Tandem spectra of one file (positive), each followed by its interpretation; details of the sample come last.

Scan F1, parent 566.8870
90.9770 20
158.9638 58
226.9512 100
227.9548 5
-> Likely inorganic or metal-containing ion. (p = 0.80). tR 12.2 min.

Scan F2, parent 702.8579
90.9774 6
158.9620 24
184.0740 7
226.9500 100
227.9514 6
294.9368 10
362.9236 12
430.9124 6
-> Reads as salt cluster ion (C7H14O21P2Na9+). (p = 0.82). tR 11.8 min.

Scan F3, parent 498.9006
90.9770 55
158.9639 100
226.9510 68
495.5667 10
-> Reads as salt cluster ion (C7H3O10F6Na6+). (p = 0.96). tR 12.2 min.

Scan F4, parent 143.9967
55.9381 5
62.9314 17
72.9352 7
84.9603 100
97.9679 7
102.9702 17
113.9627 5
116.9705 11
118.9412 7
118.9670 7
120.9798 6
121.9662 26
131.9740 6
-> Likely inorganic or metal-containing ion. (p = 0.80). tR 12.3 min.

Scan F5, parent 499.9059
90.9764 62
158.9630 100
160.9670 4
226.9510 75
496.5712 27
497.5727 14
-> Likely inorganic or metal-containing ion. (p = 0.80). tR 12.0 min.

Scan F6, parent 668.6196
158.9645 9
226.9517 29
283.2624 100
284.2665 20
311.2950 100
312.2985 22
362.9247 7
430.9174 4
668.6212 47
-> Best ion formula, uncertain: C41H82NO5+. tR 12.2 min.

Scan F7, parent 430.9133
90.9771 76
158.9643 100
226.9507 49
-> Reads as salt cluster ion (C6H6O12Na7+). (p = 0.84). tR 12.2 min.

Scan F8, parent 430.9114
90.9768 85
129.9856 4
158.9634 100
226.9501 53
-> Likely inorganic or metal-containing ion. (p = 0.80). tR 11.8 min.

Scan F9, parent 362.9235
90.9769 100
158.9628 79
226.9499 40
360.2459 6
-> Likely inorganic or metal-containing ion. (p = 0.80). tR 11.5 min.

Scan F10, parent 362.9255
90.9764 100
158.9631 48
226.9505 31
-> Likely inorganic or metal-containing ion. (p = 0.80). tR 12.0 min.

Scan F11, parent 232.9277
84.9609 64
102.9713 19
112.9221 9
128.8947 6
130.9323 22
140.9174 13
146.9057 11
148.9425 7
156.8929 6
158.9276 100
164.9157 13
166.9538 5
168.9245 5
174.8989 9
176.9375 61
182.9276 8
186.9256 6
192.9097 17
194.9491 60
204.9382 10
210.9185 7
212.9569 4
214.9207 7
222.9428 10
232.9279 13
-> Likely inorganic or metal-containing ion. (p = 0.80). tR 12.3 min.

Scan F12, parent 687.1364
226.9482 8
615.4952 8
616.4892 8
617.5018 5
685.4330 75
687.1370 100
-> Likely inorganic or metal-containing ion. This scan alone may not settle the call. (p = 0.78). tR 11.7 min.

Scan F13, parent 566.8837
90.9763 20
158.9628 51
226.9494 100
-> Likely inorganic or metal-containing ion. (p = 0.80). tR 11.6 min.

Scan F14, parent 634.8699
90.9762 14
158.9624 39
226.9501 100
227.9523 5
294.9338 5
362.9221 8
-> Likely inorganic or metal-containing ion. (p = 0.80). tR 11.6 min.

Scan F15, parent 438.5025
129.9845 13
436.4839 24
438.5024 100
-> Best ion formula, uncertain: C30H64N+. This scan alone may not settle the call. tR 11.9 min.

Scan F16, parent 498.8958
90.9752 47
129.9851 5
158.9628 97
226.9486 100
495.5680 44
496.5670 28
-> Likely inorganic or metal-containing ion. (p = 0.80). tR 11.3 min.

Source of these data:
Organism or sample type: Mus musculus
Acquired on: impact
Preparation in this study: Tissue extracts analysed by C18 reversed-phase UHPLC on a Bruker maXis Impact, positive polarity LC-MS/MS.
This injection: method: C18 RP-UHPLC positive maXis Impact; treatment: GBS colonization; material: uterus
Tags: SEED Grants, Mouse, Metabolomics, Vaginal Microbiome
